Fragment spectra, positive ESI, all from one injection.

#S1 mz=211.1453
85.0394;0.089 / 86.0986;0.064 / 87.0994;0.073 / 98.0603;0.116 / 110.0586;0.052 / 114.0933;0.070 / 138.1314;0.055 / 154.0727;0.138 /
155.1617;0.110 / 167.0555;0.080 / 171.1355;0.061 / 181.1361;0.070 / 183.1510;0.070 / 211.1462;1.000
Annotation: [M+H]+ of C11H18N2O2; a weak lead is Cyclo(proline-leucine), CC(C)CC1NC(=O)C2CCCN2C1=O or something close to it. Eluted at 8.6 min.

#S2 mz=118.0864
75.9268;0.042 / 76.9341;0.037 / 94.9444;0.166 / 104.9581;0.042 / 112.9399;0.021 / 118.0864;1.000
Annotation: Ion formula probably C5H12NO2+. Eluted at 5.9 min.

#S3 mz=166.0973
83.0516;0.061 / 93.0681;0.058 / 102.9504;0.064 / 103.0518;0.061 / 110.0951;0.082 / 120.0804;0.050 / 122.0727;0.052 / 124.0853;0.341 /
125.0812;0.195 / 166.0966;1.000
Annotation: Ion formula C8H12N3O+; adduct and structure open. A better scan would help confirm this. Eluted at 7.2 min.

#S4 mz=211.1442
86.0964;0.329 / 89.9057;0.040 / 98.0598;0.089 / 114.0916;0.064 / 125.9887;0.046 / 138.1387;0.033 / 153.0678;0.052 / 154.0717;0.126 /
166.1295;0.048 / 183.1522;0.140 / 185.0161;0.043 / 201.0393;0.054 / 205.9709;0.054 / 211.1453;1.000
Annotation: [M+H]+ of C11H18N2O2; a weak lead is Cyclo(proline-leucine), CC(C)CC1NC(=O)C2CCCN2C1=O or something close to it. Eluted at 5.9 min.

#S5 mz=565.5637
81.0668;0.034 / 281.2956;0.208 C18H37N2+ / 282.2794;0.910 C18H36NO+ / 283.2816;0.174 / 299.3041;0.495 C18H39N2O+ / 300.3075;0.138 / 309.3286;0.249 C20H41N2+ / 310.2561;0.049 /
310.3113;1.000 C20H40NO+ / 311.3137;0.132 / 312.3160;0.038 / 327.3379;0.443 C20H43N2O+ / 328.3435;0.125 / 565.5600;0.550 C36H73N2O2+ (precursor)
Annotation: Likely N-[2-(hexadecanoylamino)ethyl]octadecanamide, CCCCCCCCCCCCCCCCCC(=O)NCCNC(=O)CCCCCCCCCCCCCCC or a close isomer (C36H72N2O2, [M+H]+). Confidence 0.72. Eluted at 9.6 min.
Possible structures for C36H72N2O2 [M+H]+ (probability): N-[2-(hexadecanoylamino)ethyl]octadecanamide, CCCCCCCCCCCCCCCCCC(=O)NCCNC(=O)CCCCCCCCCCCCCCC (0.72) | other (0.28)

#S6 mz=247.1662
113.0072;0.141 / 121.0749;0.087 C7H9N2+ / 124.0603;0.108 / 124.0870;1.000 C6H10N3+ / 126.9658;0.116 / 136.0606;0.083 C5H6N5+ / 148.0852;0.141 C8H10N3+ / 153.0643;0.158 /
181.9720;0.087 / 185.8838;0.104 / 191.9689;0.100 / 230.1412;0.166 C12H16N5+ / 233.1099;0.095 / 247.1654;0.266 C12H19N6+ (precursor)
Annotation: Ion formula C12H19N6+; adduct and structure open. A better scan would help confirm this. Confidence 0.97. Eluted at 8.5 min.

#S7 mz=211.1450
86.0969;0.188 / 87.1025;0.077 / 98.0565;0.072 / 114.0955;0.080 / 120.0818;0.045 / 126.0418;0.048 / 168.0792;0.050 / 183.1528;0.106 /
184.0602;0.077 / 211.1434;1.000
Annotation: Likely formula C11H18N2O2 ([M+H]+, ion C11H19N2O2+). Eluted at 8.1 min.

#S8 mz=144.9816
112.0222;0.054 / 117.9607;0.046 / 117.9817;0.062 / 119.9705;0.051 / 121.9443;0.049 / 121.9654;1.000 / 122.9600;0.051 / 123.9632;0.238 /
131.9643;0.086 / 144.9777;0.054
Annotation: Reads as inorganic or metal-containing ion. Confidence 0.80. Eluted at 7.7 min.

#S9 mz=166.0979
83.0586;0.093 / 84.0443;0.110 C4H6NO+ / 120.0784;0.122 / 121.0770;0.110 C7H9N2+ / 122.1012;0.139 / 123.0929;0.084 C7H11N2+ / 124.0869;1.000 C6H10N3+ / 125.0660;0.101 /
136.9774;0.089 / 139.1214;0.127 / 148.0829;0.110 / 149.0741;0.097 / 166.0993;0.578 C8H12N3O+ (precursor)
Annotation: Likely formula C8H11N3O ([M+H]+, ion C8H12N3O+). A better scan would help confirm this. Confidence 0.80. Eluted at 8.8 min.

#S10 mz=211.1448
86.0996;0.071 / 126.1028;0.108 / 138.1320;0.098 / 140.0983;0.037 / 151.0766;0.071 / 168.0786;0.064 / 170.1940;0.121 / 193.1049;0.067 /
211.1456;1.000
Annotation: Ion formula C11H19N2O2+; adduct and structure open. A better scan would help confirm this. Eluted at 9.1 min.

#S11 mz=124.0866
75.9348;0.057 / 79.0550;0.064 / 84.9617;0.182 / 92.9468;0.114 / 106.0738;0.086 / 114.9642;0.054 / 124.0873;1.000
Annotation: Ion formula probably C6H10N3+. A better scan would help confirm this. Eluted at 5.8 min.

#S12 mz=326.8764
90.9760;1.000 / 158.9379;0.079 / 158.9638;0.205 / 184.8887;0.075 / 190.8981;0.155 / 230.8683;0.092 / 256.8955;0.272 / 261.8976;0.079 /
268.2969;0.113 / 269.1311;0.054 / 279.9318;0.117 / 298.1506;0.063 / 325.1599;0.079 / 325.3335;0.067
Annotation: Reads as inorganic or metal-containing ion. Confidence 0.80. Eluted at 9.9 min.

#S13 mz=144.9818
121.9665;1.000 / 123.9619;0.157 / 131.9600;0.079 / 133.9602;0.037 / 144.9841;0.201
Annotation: Reads as inorganic or metal-containing ion. Confidence 0.80. Eluted at 9.8 min.

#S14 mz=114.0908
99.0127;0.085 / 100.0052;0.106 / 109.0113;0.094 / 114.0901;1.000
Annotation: Ion formula probably C6H12NO+. A better scan would help confirm this. Eluted at 8.9 min.

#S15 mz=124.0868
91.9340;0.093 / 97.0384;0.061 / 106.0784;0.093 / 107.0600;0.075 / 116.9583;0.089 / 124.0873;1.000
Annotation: Likely formula C6H9N3 ([M+H]+, ion C6H10N3+). Eluted at 6.4 min.

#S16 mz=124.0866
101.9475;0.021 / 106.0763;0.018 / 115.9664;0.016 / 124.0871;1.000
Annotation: Ion formula probably C6H10N3+. Eluted at 7.5 min.

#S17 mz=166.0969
83.0359;0.071 / 84.0471;0.049 / 106.9012;0.054 / 119.0616;0.044 C7H7N2+ / 124.0856;0.576 C6H10N3+ / 125.0712;0.116 C6H9N2O+ / 126.0656;0.057 C5H8N3O+ / 133.9762;0.086 /
134.9677;0.071 / 135.0658;0.057 / 138.1050;0.047 / 139.0503;0.049 / 147.0995;0.064 / 166.0971;1.000 C8H12N3O+ (precursor)
Annotation: Likely formula C8H11N3O ([M+H]+, ion C8H12N3O+). Class: Organonitrogen compounds. A better scan would help confirm this. Confidence 0.90. Eluted at 9.3 min.
Possible structures for C8H11N3O [M+H]+ (probability): N-(2,5-dimethylpyrimidin-4-yl)acetamide, CC(=O)Nc1nc(C)ncc1C (in silico) (0.06) | N-(2,6-dimethylpyrimidin-4-yl)acetamide, CC(=O)Nc1cc(C)nc(C)n1 (in silico) (0.05) | N-(4,6-dimethylpyrimidin-2-yl)acetamide, CC(=O)Nc1nc(C)cc(C)n1 (0.05) | other (0.84)

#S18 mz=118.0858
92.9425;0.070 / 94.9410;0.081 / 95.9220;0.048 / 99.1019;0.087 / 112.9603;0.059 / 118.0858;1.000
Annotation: Ion formula probably C5H12NO2+. Eluted at 8.6 min.

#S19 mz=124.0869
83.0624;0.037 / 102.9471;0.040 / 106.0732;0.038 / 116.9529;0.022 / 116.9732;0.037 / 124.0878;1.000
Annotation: Ion formula C6H10N3+; adduct and structure open. A better scan would help confirm this. Eluted at 6.9 min.

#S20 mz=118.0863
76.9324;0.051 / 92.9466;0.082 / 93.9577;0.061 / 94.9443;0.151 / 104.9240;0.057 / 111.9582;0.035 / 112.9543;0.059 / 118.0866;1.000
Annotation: Ion formula probably C5H12NO2+. Eluted at 7.2 min.

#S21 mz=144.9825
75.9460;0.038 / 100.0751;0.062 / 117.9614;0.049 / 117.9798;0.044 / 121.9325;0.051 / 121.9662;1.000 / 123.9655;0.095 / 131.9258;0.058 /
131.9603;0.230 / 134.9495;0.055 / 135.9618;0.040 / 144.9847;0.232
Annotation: Reads as inorganic or metal-containing ion. Confidence 0.80. Eluted at 8.2 min.

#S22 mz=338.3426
83.0853;0.353 C6H11+ / 95.0849;0.142 C7H11+ / 97.0999;0.268 C7H13+ / 109.0999;0.117 C8H13+ / 111.1179;0.265 C8H15+ / 114.0925;0.111 C6H12NO+ / 123.1180;0.096 C9H15+ / 125.0991;0.137 /
128.1023;0.161 / 163.1565;0.105 / 226.2205;0.113 / 303.3072;0.303 C22H39+ / 321.3134;0.455 C22H41O+ / 338.3430;1.000 C22H44NO+ (precursor)
Annotation: Probably FA 22:1 amide, C22H43NO, as [M+H]+. Confidence 0.75. Eluted at 7.8 min.

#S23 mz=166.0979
82.0637;0.067 C5H8N+ / 83.0590;0.101 C4H7N2+ / 85.0374;0.084 / 120.0955;0.064 / 124.0862;0.512 C6H10N3+ / 133.9746;0.118 / 136.1027;0.071 / 139.0665;0.077 /
139.1231;0.040 / 148.0855;0.101 C8H10N3+ / 166.0956;1.000 C8H12N3O+ (precursor)
Annotation: Likely formula C8H11N3O ([M+H]+, ion C8H12N3O+). A better scan would help confirm this. Confidence 0.86. Eluted at 8.2 min.
Possible structures for C8H11N3O [M+H]+ (probability): CC(=O)Nc1cnc(C)nc1C (in silico) (0.06) | N-(2,5-dimethylpyrimidin-4-yl)acetamide, CC(=O)Nc1nc(C)ncc1C (in silico) (0.05) | N-(4,6-dimethylpyrimidin-2-yl)acetamide, CC(=O)Nc1nc(C)cc(C)n1 (0.05) | 1-(4,6-dimethyl-1,3,5-triazin-2-yl)propan-2-one, CC(=O)Cc1nc(C)nc(C)n1 (0.05) | other (0.79)

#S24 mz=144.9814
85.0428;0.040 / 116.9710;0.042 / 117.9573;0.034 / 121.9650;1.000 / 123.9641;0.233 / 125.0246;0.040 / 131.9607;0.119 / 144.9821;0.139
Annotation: Reads as inorganic or metal-containing ion. Confidence 0.80. Eluted at 9.3 min.

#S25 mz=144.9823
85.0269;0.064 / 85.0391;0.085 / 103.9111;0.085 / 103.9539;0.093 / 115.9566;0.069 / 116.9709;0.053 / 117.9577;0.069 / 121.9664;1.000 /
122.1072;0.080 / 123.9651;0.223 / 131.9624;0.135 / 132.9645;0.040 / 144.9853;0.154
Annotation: Reads as inorganic or metal-containing ion. Confidence 0.80. Eluted at 8.7 min.

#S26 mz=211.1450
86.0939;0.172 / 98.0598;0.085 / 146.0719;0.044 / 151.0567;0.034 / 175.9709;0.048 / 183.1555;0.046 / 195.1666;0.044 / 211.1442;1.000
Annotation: Ion formula C11H19N2O2+; adduct and structure open. A better scan would help confirm this. Eluted at 7.5 min.

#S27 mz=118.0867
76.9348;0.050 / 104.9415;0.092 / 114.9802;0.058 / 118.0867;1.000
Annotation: Ion formula probably C5H12NO2+. Eluted at 9.1 min.

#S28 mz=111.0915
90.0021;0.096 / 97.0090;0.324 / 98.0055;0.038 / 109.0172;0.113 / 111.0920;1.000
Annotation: Ion formula probably C6H11N2+. Eluted at 9.9 min.

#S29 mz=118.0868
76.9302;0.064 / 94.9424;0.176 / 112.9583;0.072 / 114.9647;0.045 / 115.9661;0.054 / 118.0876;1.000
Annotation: Ion formula probably C5H12NO2+. A better scan would help confirm this. Eluted at 6.5 min.

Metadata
Instrument: maXis 4G
Study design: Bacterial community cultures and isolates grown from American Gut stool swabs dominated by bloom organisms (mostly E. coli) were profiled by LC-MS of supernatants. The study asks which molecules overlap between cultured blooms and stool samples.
Sample: run type: blank
Data set: AMG Bloom Attack
